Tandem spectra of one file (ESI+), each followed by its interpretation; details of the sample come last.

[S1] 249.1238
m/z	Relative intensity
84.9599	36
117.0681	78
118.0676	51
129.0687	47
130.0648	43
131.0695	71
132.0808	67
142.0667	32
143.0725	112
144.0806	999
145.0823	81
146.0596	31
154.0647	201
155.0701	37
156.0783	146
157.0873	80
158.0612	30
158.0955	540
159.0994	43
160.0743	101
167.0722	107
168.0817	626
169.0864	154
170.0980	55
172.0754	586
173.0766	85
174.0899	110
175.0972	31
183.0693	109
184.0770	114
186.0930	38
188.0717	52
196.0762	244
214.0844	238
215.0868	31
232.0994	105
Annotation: By mass alone: 144.0806 C10H10N+, 132.0808 C9H10N+. No formula scored well. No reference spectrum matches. Observed at 90 s.

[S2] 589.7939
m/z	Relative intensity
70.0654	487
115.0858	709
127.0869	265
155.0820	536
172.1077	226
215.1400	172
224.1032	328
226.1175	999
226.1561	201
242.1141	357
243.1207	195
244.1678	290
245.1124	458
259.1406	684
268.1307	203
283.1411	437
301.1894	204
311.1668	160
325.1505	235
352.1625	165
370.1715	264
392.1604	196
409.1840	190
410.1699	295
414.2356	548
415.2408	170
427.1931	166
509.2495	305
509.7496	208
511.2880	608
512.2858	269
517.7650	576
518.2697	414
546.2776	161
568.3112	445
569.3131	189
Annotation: By mass alone: 172.1077 C7H14N3O2+, 155.0820 C7H11N2O2+, 127.0869 C6H11N2O+, 70.0654 C4H8N+. Possible markers: 70.0654 (proline immonium). No formula scored well. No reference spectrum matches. Observed at 150 s.

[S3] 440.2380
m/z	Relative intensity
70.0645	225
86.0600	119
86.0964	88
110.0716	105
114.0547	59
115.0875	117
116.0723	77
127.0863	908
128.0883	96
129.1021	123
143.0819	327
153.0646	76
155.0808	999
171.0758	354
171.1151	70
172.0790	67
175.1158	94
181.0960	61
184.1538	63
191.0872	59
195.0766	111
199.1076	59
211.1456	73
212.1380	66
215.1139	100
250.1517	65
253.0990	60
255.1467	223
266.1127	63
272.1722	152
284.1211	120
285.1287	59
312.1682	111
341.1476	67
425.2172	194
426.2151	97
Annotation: By mass alone: 171.0758 C7H11N2O3+, 143.0819 C6H11N2O2+, 129.1021 C6H13N2O+, 127.0863 C6H11N2O+, 86.0600 C4H8NO+. No formula scored well. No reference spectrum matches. Observed at 153 s.

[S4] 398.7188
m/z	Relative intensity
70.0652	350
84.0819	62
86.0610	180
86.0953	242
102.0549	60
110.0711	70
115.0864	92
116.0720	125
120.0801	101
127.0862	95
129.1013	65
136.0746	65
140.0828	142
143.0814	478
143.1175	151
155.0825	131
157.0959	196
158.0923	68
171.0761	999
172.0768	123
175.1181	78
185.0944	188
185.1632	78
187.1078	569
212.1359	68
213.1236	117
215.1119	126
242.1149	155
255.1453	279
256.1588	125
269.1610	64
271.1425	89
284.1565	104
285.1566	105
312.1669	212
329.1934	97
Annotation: By mass alone: 171.0761 C7H11N2O3+, 143.0814 C6H11N2O2+, 127.0862 C6H11N2O+, 115.0864 C5H11N2O+, 70.0652 C4H8N+. Possible markers: 70.0652 (proline immonium). No formula scored well. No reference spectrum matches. Observed at 156 s.

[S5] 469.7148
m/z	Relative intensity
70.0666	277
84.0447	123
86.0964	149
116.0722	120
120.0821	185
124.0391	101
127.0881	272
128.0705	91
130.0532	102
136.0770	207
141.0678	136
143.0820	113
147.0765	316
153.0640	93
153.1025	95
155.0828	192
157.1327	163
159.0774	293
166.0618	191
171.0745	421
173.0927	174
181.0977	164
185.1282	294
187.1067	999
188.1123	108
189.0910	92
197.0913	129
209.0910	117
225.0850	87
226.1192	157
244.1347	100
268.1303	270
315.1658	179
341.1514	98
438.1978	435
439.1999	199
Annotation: By mass alone: 173.0927 C7H13N2O3+, 147.0765 C5H11N2O3+, 143.0820 C6H11N2O2+, 86.0964 C5H12N+, 84.0447 C4H6NO+. No formula scored well. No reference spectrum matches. Observed at 157 s.

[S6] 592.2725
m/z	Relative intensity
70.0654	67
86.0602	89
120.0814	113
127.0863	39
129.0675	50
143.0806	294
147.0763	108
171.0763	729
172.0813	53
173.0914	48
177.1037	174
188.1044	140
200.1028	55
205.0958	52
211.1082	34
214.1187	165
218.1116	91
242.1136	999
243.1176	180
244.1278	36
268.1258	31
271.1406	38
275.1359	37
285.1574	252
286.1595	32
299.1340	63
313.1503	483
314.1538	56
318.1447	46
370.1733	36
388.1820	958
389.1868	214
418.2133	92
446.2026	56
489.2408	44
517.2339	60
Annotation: Likely formula C26H37N7O9 ([M+H]+, ion C26H38N7O9+). Observed at 161 s.
Structure candidates for C26H37N7O9 [M+H]+, most likely first: CC(NC(=O)CNC(=O)C1CC(O)CN1C(=O)C(Cc1ccccc1)NC(=O)CN)C(=O)NC(C)C(=O)NCC(=O)O (in silico), p=15%; other, p=85%

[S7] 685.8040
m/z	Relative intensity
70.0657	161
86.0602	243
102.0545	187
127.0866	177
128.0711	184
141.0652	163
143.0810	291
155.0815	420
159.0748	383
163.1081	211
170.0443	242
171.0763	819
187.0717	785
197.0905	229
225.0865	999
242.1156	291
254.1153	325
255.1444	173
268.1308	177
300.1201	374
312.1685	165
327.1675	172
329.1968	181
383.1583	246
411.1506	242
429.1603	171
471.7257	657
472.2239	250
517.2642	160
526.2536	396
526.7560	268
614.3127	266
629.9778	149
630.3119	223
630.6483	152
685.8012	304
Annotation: By mass alone: 171.0763 C7H11N2O3+, 163.1081 C6H15N2O3+, 155.0815 C7H11N2O2+, 143.0810 C6H11N2O2+, 86.0602 C4H8NO+. No formula scored well. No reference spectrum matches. Observed at 162 s.

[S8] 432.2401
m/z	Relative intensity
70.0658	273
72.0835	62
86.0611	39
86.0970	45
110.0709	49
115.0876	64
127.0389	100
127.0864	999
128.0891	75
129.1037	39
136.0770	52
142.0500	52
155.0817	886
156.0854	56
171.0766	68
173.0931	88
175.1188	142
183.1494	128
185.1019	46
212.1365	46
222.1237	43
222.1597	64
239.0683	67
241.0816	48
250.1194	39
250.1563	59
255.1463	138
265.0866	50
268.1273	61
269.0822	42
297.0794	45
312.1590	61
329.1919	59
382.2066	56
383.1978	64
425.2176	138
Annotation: By mass alone: 171.0766 C7H11N2O3+, 155.0817 C7H11N2O2+, 142.0500 C6H8NO3+, 127.0864 C6H11N2O+, 127.0389 C6H7O3+. No formula scored well. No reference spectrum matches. Observed at 163 s.

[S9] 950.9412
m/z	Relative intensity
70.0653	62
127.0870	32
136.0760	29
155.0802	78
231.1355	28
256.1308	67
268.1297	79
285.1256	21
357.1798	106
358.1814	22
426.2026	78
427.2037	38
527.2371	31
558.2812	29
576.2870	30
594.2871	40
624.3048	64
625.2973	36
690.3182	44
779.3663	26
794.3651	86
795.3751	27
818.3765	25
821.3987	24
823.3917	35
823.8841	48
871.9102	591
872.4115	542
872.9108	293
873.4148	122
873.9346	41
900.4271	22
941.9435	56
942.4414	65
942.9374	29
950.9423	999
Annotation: By mass alone: 127.0870 C6H11N2O+, 70.0653 C4H8N+. No formula scored well. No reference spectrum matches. Observed at 165 s.

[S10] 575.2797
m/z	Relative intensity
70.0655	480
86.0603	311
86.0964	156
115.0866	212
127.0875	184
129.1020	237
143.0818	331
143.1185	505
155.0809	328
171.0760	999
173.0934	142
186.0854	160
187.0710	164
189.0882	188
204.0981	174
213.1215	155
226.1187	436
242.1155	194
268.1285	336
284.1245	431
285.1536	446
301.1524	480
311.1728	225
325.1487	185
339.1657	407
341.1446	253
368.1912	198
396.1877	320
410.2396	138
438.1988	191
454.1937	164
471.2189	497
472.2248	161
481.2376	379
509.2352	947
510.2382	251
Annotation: By mass alone: 171.0760 C7H11N2O3+, 143.0818 C6H11N2O2+, 129.1020 C6H13N2O+, 86.0603 C4H8NO+, 70.0655 C4H8N+. Possible markers: 70.0655 (proline immonium). No formula scored well. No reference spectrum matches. Observed at 172 s.

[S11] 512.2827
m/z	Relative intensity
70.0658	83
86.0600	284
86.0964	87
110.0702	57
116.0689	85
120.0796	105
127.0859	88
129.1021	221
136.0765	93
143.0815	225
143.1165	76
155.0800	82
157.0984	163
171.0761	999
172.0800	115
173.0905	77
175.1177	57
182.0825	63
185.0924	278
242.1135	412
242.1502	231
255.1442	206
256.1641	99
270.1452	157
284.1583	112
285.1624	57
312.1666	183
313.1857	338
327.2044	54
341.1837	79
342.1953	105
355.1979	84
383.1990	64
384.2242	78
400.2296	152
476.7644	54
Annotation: By mass alone: 171.0761 C7H11N2O3+, 143.0815 C6H11N2O2+, 129.1021 C6H13N2O+, 86.0964 C5H12N+, 86.0600 C4H8NO+. No formula scored well. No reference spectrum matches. Observed at 176 s.

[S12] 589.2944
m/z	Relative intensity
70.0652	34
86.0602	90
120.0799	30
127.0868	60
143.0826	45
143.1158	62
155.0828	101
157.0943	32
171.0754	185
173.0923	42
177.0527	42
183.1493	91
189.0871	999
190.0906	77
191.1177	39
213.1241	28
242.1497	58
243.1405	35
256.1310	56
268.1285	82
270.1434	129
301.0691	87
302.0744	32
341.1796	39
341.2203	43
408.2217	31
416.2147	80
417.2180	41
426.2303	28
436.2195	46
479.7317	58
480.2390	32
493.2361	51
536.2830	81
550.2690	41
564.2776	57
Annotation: By mass alone: 127.0868 C6H11N2O+, 86.0602 C4H8NO+. No formula scored well. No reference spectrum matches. Observed at 177 s.

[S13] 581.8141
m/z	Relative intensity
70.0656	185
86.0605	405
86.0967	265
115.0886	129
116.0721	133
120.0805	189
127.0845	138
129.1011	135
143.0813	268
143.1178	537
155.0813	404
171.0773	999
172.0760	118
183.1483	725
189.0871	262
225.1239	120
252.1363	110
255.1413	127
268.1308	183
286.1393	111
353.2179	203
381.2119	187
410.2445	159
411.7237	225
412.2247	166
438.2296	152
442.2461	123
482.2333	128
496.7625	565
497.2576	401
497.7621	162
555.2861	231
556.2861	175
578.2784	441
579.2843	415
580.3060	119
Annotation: By mass alone: 155.0813 C7H11N2O2+, 143.1178 C7H15N2O+, 143.0813 C6H11N2O2+, 86.0967 C5H12N+, 86.0605 C4H8NO+. Possible markers: 86.0967 (leucine or isoleucine immonium). No formula scored well. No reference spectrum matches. Observed at 178 s.

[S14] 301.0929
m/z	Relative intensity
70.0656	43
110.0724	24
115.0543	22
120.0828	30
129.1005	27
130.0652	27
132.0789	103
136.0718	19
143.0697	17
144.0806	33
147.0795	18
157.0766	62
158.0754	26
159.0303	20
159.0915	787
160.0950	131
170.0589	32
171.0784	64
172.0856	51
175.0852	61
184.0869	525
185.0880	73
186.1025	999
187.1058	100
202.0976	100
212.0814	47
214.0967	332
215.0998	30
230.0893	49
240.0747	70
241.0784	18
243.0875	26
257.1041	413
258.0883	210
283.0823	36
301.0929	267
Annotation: Losses from the precursor: CO2 to 257.1041. [M+H]+ of C14H12N4O4; best candidate, uncertain: 2-(7,8-dimethyl-2,4-dioxobenzo[g]pteridin-10-yl)acetic acid, Cc1cc2nc3c(=O)[nH]c(=O)nc-3n(CC(=O)O)c2cc1C. Likely class: Pteridines and derivatives. Observed at 179 s.
Structure candidates for C14H12N4O4 [M+H]+, most likely first: 2-(7,8-dimethyl-2,4-dioxobenzo[g]pteridin-10-yl)acetic acid, Cc1cc2nc3c(=O)[nH]c(=O)nc-3n(CC(=O)O)c2cc1C, p=63%; other, p=37%

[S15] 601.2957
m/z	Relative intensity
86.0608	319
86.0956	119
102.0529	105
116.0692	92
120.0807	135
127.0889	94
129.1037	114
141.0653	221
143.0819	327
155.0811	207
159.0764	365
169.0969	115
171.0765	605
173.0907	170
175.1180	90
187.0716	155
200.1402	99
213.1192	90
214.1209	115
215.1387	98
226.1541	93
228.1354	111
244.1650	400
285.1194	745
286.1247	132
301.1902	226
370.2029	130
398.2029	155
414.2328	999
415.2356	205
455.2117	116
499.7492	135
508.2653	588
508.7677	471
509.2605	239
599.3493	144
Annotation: By mass alone: 171.0765 C7H11N2O3+, 159.0764 C6H11N2O3+, 155.0811 C7H11N2O2+, 143.0819 C6H11N2O2+, 141.0653 C6H9N2O2+. No formula scored well. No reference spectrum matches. Observed at 181 s.

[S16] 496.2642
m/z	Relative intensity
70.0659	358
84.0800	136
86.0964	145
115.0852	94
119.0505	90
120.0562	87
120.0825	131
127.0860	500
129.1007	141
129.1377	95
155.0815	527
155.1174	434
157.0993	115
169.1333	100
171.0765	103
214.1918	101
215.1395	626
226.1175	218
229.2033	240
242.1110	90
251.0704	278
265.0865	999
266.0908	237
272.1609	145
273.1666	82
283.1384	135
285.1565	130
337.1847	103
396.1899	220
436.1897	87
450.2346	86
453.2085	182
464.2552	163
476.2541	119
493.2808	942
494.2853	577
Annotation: By mass alone: 171.0765 C7H11N2O3+, 169.1333 C9H17N2O+, 155.0815 C7H11N2O2+, 86.0964 C5H12N+. No formula scored well. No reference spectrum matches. Observed at 187 s.

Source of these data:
Organism or sample type: Acinonyx jubatus
Acquired on: maXis
Run details: method: C18 positive ESI maXis; health: healthy; time: DAY 102; material: feces
Data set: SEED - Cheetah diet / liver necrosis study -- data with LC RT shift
